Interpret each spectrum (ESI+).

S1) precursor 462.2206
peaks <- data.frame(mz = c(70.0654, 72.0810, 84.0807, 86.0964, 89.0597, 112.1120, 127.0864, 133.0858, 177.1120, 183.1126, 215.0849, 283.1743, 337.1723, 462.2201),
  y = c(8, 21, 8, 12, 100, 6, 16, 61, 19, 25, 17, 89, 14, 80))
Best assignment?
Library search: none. No formula scored well. Low-mass fragments fit 112.1120 C7H14N+, 89.0597 C4H9O2+, 86.0964 C5H12N+, 84.0807 C5H10N+, 72.0810 C4H10N+, 70.0654 C4H8N+. It comes off at 1.2 min.

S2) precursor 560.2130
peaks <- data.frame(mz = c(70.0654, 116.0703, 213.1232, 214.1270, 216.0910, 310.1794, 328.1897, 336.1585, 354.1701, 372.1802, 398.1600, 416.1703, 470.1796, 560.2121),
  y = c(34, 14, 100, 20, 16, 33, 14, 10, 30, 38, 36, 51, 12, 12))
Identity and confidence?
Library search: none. No formula scored well. Mass differences fit C6H10O5 to 398.1600. Low-mass fragments fit 116.0703 C5H10NO2+, 70.0654 C4H8N+. It comes off at 1.2 min.

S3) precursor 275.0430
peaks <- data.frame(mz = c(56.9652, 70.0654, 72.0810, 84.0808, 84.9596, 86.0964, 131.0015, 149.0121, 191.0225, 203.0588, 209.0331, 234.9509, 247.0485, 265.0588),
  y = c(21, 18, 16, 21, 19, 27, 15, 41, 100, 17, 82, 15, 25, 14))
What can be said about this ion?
Likely metal adduct ion. (p = 0.63). It comes off at 1.2 min.

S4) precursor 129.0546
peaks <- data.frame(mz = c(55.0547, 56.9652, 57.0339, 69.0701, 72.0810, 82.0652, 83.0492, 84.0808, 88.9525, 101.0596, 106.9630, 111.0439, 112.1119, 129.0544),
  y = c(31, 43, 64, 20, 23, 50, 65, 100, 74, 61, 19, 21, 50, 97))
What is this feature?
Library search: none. No formula scored well. Mass differences fit H2O to 111.0439, CO to 101.0596, CH2O2 to 83.0492, C2H2O3 to 55.0547. Low-mass fragments fit 111.0439 C6H7O2+, 101.0596 C5H9O2+, 83.0492 C5H7O+, 69.0701 C5H9+, 57.0339 C3H5O+, 55.0547 C4H7+. It comes off at 1.2 min.

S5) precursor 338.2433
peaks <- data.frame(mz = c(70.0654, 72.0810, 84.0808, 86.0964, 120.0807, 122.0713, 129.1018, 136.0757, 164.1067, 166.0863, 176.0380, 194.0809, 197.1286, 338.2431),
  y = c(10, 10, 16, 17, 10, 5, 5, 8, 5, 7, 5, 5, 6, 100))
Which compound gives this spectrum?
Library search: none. Ranked ion formulas (unconfirmed): C18H32N3O3+ (score 0.69, explains 92%). If right, neutral C18H31N3O3, [M+H]+. Under C18H32N3O3+: fragments: 197.1286 C10H17N2O2+, 194.0809 C10H12NO3+, 166.0863 C9H12NO2+, 164.1067 C10H14NO+, 136.0757 C8H10NO+, 129.1018 C6H13N2O+, 122.0713 C6H8N3+, 120.0807 C8H10N+, 86.0964 C5H12N+, 84.0808 C5H10N+, 72.0810 C4H10N+, 70.0654 C4H8N+. It comes off at 1.2 min.

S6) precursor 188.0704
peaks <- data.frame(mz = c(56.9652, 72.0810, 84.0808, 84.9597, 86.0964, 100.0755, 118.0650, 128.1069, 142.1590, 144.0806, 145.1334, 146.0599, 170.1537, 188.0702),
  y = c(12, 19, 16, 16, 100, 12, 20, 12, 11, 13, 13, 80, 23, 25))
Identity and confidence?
Best ion formula, uncertain: C11H10NO2+. It comes off at 1.2 min.

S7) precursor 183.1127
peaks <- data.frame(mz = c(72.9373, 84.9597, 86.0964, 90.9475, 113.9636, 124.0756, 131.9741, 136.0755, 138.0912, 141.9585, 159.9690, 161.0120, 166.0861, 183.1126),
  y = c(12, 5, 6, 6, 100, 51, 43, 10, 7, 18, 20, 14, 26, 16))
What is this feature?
Ion formula C9H15N2O2+; adduct and structure open. This ion alone may not settle the call. Much of the strong signal is not assigned to this ion. It comes off at 1.2 min.

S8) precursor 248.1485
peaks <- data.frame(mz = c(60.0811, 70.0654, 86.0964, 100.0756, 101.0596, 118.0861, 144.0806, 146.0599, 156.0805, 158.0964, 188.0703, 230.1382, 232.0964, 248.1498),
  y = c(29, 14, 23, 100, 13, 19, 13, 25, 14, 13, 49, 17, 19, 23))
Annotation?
Best ion formula, uncertain: C11H22NO5+. (p = 0.73). It comes off at 1.2 min.
Fragment ions: 248.1498 C11H22NO5+ precursor; 230.1382 C11H20NO4+ (H2O lost); 158.0964 C11H12N+ (H10O5 lost); 146.0599 C9H8NO+ (C2H14O4 lost); 144.0806 C10H10N+ (CH12O5 lost); 118.0861 C5H12NO2+ (C6H10O3 lost); 101.0596 C5H9O2+ (C6H13NO3 lost); 100.0756 C5H10NO+ (C6H12O4 lost); 86.0964 C5H12N+ (C6H10O5 lost); 70.0654 C4H8N+ (C7H14O5 lost); 60.0811 C3H10N+ (C8H12O5 lost)

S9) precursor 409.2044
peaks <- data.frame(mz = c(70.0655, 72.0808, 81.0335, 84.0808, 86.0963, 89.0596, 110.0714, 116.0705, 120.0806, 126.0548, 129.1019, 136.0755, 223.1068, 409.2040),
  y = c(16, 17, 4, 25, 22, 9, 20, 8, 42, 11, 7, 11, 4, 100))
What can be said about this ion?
Best ion formula, uncertain: C17H30N4NaO6+. May be an in-source fragment. (p = 0.68). It comes off at 1.2 min.
Fragment ions: 409.2040 C17H30N4NaO6+ precursor; 223.1068 C11H15N2O3+ (C6H15N2NaO3 lost); 136.0755 C8H10NO+; 129.1019 C6H13N2O+; 126.0548 C6H8NO2+; 120.0806 C8H10N+; 116.0705 C5H10NO2+; 110.0714 C5H8N3+; 89.0596 C4H9O2+; 86.0963 C5H12N+; 84.0808 C5H10N+; 81.0335 C5H5O+; 72.0808 C4H10N+; 70.0655 C4H8N+

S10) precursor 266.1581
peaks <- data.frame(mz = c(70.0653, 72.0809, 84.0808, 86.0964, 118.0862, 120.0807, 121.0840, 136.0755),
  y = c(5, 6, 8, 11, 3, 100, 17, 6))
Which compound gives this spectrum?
[M+H]+ of C14H20N2O3; a weak lead is Valylphenylalanine, CC(C)C(N)C(=O)NC(Cc1ccccc1)C(=O)O or something close to it. The selected precursor is its M+1 isotope peak. (p = 0.52). It comes off at 1.2 min.

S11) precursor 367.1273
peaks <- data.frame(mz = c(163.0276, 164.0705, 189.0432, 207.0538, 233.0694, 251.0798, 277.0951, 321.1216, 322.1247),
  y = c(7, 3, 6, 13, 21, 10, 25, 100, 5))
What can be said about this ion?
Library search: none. Ranked ion formulas (unconfirmed): C12H23N4O7S+ (score 0.45, explains 94%). Mass differences fit CH2O2 to 321.1216. It comes off at 1.2 min.

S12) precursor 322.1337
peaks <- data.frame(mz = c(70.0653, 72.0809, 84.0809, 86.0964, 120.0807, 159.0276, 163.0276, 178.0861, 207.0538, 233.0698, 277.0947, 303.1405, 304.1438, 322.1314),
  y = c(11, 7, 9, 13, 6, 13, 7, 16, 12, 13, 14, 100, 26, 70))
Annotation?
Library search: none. No formula scored well. Low-mass fragments fit 120.0807 C8H10N+, 86.0964 C5H12N+, 84.0809 C5H10N+, 72.0809 C4H10N+, 70.0653 C4H8N+. It comes off at 1.2 min.

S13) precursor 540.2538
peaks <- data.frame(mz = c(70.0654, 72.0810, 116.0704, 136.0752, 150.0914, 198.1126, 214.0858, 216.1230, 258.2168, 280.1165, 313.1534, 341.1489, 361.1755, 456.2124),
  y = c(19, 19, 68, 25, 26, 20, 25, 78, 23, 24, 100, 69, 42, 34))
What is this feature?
Likely formula C25H37N3O10 ([M+H]+, ion C25H38N3O10+). Class: Carboxylic acids and derivatives. (p = 0.90). It comes off at 1.2 min.
Fragment ions: 456.2124 C24H30N3O6+ (CH8O4 lost); 361.1755 C19H25N2O5+ (C6H13NO5 lost); 313.1534 C18H21N2O3+; 280.1165 C14H18NO5+; 258.2168 C13H28N3O2+; 216.1230 C10H18NO4+; 214.0858 C13H12NO2+; 198.1126 C10H16NO3+; 150.0914 C9H12NO+; 136.0752 C8H10NO+; 116.0704 C5H10NO2+; 72.0810 C4H10N+; 70.0654 C4H8N+
Chance of each structure for C25H37N3O10 [M+H]+: CC(C)C(NCC(=O)C(O)C(O)C(O)CO)C(=O)NC(Cc1ccc(O)cc1)C(=O)N1CCCC1C(=O)O (in silico) 0.11; CC(C)C(NC(=O)C(Cc1ccc(O)cc1)NCC(=O)C(O)C(O)C(O)CO)C(=O)N1CCCC1C(=O)O (in silico) 0.06; other 0.83

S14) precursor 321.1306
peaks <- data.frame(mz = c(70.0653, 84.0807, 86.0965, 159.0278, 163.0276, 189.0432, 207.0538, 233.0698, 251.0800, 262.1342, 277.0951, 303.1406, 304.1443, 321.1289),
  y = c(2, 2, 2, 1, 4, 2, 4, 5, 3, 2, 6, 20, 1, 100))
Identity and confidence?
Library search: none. No formula scored well. Low-mass fragments fit 86.0965 C5H12N+, 84.0807 C5H10N+, 70.0653 C4H8N+. It comes off at 1.3 min.

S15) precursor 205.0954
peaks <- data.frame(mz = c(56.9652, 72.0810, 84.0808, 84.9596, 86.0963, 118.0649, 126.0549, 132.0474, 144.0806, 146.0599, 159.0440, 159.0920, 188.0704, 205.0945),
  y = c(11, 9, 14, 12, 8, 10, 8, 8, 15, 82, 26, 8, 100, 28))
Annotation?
Ion formula C11H13N2O2+; adduct and structure open. A better scan would help confirm this. (p = 0.97). It comes off at 1.3 min.
Fragment ions: 188.0704 C11H10NO2+ (NH3 lost); 159.0920 C10H11N2+ (CH2O2 lost); 159.0440 C10H7O2+ (CH6N2 lost); 146.0599 C9H8NO+ (C2H5NO lost); 144.0806 C10H10N+ (CH3NO2 lost); 126.0549 C6H8NO2+ (C5H5N lost); 118.0649 C8H8N+ (C3H5NO2 lost); 84.0808 C5H10N+ (C6H3NO2 lost)

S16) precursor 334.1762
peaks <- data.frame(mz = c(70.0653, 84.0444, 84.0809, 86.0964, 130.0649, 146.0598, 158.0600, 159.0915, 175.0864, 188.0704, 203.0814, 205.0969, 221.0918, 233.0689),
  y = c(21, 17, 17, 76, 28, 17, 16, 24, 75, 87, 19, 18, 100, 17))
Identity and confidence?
Likely formula C17H23N3O4 ([M+H]+, ion C17H24N3O4+). Class: Carboxylic acids and derivatives. (p = 0.87). It comes off at 1.3 min.
Fragment ions: 233.0689 C12H11NO4+•; 221.0918 C11H13N2O3+ (C6H11NO lost); 205.0969 C11H13N2O2+ (C6H11NO2 lost); 203.0814 C11H11N2O2+ (C6H13NO2 lost); 188.0704 C11H10NO2+ (C6H14N2O2 lost); 175.0864 C10H11N2O+ (C7H13NO3 lost); 159.0915 C10H11N2+ (C7H13NO4 lost); 158.0600 C10H8NO+ (C7H16N2O3 lost); 146.0598 C9H8NO+ (C8H16N2O3 lost); 130.0649 C9H8N+; 86.0964 C5H12N+; 84.0809 C5H10N+; 84.0444 C4H6NO+; 70.0653 C4H8N+
Chance of each structure for C17H23N3O4 [M+H]+: CCC(C)C(N)C(=O)NC(Cc1c[nH]c2ccc(O)cc12)C(=O)O (in silico) 0.10; CC(C)CC(N)C(=O)NC(Cc1c[nH]c2ccc(O)cc12)C(=O)O (in silico) 0.05; NCCCCCC(=O)NC(Cc1c[nH]c2ccc(O)cc12)C(=O)O 0.05; other 0.80

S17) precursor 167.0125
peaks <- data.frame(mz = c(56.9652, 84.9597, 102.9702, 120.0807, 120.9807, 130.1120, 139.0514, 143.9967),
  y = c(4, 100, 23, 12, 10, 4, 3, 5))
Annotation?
Likely calcium adduct ion: CaC5H7N2O2+. (p = 0.86). It comes off at 1.3 min.

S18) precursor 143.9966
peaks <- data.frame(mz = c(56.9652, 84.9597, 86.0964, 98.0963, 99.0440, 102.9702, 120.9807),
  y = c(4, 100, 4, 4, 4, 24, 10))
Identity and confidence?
Likely inorganic or metal-containing ion. (p = 0.80). It comes off at 1.3 min.

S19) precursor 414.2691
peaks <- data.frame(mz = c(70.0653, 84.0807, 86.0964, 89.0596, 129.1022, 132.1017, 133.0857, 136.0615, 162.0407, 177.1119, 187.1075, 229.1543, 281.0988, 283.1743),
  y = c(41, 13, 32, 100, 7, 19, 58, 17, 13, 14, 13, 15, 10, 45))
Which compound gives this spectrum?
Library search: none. Ranked ion formulas (unconfirmed): C18H40NO9+ (score 0.31, explains 66%). Low-mass fragments fit 129.1022 C6H13N2O+, 89.0596 C4H9O2+, 86.0964 C5H12N+, 84.0807 C5H10N+, 70.0653 C4H8N+. It comes off at 1.4 min.

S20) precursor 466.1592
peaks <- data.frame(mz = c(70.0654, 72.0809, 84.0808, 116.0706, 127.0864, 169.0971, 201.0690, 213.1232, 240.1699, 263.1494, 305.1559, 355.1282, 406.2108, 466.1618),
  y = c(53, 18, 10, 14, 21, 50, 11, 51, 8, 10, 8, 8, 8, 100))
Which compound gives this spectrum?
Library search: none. Ranked ion formulas (unconfirmed): C21H25FN3O8+ (score 0.14, explains 93%). Low-mass fragments fit 169.0971 C8H13N2O2+, 116.0706 C5H10NO2+, 84.0808 C5H10N+, 72.0809 C4H10N+, 70.0654 C4H8N+. It comes off at 1.4 min.

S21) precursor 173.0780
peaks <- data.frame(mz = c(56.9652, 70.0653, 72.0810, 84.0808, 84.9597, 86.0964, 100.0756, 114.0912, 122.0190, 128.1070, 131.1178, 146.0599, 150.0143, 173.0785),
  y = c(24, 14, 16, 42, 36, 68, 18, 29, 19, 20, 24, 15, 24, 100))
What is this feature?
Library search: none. No formula scored well. Low-mass fragments fit 100.0756 C5H10NO+, 70.0653 C4H8N+. It comes off at 1.4 min.

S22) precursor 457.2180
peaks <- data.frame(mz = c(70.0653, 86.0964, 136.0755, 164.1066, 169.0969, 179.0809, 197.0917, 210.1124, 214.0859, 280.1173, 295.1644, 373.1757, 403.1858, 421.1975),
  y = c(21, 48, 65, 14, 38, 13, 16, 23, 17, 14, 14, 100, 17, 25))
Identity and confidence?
Likely formula C21H32N2O9 ([M+H]+, ion C21H33N2O9+). Class: Carboxylic acids and derivatives. (p = 0.89). It comes off at 1.5 min.
Fragment ions: 421.1975 C21H29N2O7+ (2 H2O lost); 403.1858 C21H27N2O6+ (3 H2O lost); 373.1757 C20H25N2O5+ (CH8O4 lost); 295.1644 C15H23N2O4+ (C6H10O5 lost); 280.1173 C14H18NO5+ (C7H15NO4 lost); 214.0859 C13H12NO2+; 210.1124 C11H16NO3+; 197.0917 C9H13N2O3+; 179.0809 C9H11N2O2+; 169.0969 C8H13N2O2+; 164.1066 C10H14NO+; 136.0755 C8H10NO+; 86.0964 C5H12N+; 70.0653 C4H8N+

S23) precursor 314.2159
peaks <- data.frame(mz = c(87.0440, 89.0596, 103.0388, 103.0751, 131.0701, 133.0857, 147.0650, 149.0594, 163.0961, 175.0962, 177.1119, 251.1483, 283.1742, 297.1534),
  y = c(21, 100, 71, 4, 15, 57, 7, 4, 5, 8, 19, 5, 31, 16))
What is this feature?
Best ion formula, uncertain: C13H32NO7+. (p = 0.59). It comes off at 1.5 min.
Fragment ions: 283.1742 C12H27O7+ (CH5N lost); 251.1483 C11H23O6+ (C2H9NO lost); 163.0961 C7H15O4+ (C6H17NO3 lost); 149.0594 C9H9O2+ (C4H23NO5 lost); 147.0650 C6H11O4+ (C7H21NO3 lost); 131.0701 C6H11O3+ (C7H21NO4 lost); 103.0751 C5H11O2+; 103.0388 C4H7O3+; 89.0596 C4H9O2+; 87.0440 C4H7O2+

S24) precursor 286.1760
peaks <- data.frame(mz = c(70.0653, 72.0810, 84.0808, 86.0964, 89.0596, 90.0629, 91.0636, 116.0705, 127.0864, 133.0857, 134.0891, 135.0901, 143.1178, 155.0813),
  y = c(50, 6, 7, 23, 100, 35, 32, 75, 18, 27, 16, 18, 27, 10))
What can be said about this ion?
[M+H]+ of C13H23N3O4; a weak lead is Gly-Ile-Pro, CCC(C)C(NC(=O)CN)C(=O)N1CCCC1C(=O)O or something close to it. Class: Carboxylic acids and derivatives. (p = 0.50). It comes off at 1.5 min.
Fragment ions: 155.0813 C7H11N2O2+ (C6H13NO2 lost); 143.1178 C7H15N2O+ (C6H9NO3 lost); 127.0864 C6H11N2O+ (C7H13NO3 lost); 116.0705 C5H10NO2+ (C8H14N2O2 lost); 89.0596 C4H9O2+ (C9H15N3O2 lost); 86.0964 C5H12N+; 84.0808 C5H10N+; 72.0810 C4H10N+; 70.0653 C4H8N+
Chance of each structure for C13H23N3O4 [M+H]+: Gly-Ile-Pro, CCC(C)C(NC(=O)CN)C(=O)N1CCCC1C(=O)O 0.42; other 0.58

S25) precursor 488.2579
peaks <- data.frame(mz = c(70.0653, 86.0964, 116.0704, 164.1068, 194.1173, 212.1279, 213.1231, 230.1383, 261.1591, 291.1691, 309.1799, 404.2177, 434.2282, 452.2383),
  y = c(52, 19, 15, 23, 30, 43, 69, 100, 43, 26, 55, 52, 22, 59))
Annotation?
Likely formula C22H37N3O9 ([M+H]+, ion C22H38N3O9+). (p = 0.84). It comes off at 1.5 min.
Fragment ions: 452.2383 C22H34N3O7+ (2 H2O lost); 434.2282 C22H32N3O6+ (3 H2O lost); 404.2177 C21H30N3O5+ (CH8O4 lost); 309.1799 C16H25N2O4+ (C6H13NO5 lost); 291.1691 C16H23N2O3+ (C6H15NO6 lost); 261.1591 C15H21N2O2+; 230.1383 C11H20NO4+; 213.1231 C10H17N2O3+; 212.1279 C11H18NO3+; 194.1173 C11H16NO2+; 164.1068 C10H14NO+; 116.0704 C5H10NO2+; 86.0964 C5H12N+; 70.0653 C4H8N+
Chance of each structure for C22H37N3O9 [M+H]+: CC(C)CC(NCC(=O)C(O)C(O)C(O)CO)C(=O)N1CCCC1C(=O)N1CCCC1C(=O)O (in silico) 0.09; CCC(C)C(NCC(=O)C(O)C(O)C(O)CO)C(=O)N1CCCC1C(=O)N1CCCC1C(=O)O (in silico) 0.05; other 0.86

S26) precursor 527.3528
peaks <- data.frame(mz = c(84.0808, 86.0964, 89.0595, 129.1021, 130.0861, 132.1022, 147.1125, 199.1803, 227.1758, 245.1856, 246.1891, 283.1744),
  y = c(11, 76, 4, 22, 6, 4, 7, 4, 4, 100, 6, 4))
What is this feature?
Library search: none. Ranked ion formulas (unconfirmed): C24H51N2O10+ (score 0.15, explains 93%). Low-mass fragments fit 147.1125 C6H15N2O2+, 130.0861 C6H12NO2+, 86.0964 C5H12N+, 84.0808 C5H10N+. It comes off at 1.5 min.

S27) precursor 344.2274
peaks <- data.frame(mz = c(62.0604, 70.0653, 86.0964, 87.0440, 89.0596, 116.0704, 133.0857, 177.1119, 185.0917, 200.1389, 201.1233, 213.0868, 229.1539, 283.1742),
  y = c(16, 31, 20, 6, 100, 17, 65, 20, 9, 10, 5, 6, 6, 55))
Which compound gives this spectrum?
Best ion formula, uncertain: C14H34NO8+. (p = 0.82). It comes off at 1.5 min.
Fragment ions: 283.1742 C12H27O7+ (C2H7NO lost); 177.1119 C8H17O4+ (C6H17NO4 lost); 89.0596 C4H9O2+; 87.0440 C4H7O2+

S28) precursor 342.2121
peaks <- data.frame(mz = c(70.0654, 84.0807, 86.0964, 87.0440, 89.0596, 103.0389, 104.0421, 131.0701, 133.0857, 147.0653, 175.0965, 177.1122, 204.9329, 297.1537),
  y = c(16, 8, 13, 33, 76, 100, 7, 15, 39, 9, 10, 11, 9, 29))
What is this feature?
[M+NH4]+ of C14H28O8; a weak lead is CCOC(=O)COCCOCCOCCOCCOCCO or something close to it. (p = 0.51). It comes off at 1.6 min.
Fragment ions: 297.1537 C12H25O8+ (C2H7N lost); 177.1122 C8H17O4+ (C6H15NO4 lost); 175.0965 C8H15O4+ (C6H17NO4 lost); 147.0653 C6H11O4+ (C8H21NO4 lost); 131.0701 C6H11O3+; 103.0389 C4H7O3+; 89.0596 C4H9O2+; 87.0440 C4H7O2+
Chance of each structure for C14H28O8 [M+NH4]+: CCOC(=O)COCCOCCOCCOCCOCCO 0.42; other 0.58

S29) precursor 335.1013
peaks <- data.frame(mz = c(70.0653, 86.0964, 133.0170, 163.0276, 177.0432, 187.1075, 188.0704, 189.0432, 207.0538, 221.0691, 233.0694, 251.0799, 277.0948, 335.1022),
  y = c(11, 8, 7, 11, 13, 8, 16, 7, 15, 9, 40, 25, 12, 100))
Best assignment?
Likely metal adduct ion. (p = 0.61). It comes off at 1.6 min.

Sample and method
Organism or sample type: Homo sapiens
MS platform: Q Exactive
Study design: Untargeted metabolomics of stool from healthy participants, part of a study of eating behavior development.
Extract: ethanol-water (9:1)
Material: stool
Method: C18 RP-UHPLC, Q Exactive, positive mode
Clinical group: healthy
Dataset: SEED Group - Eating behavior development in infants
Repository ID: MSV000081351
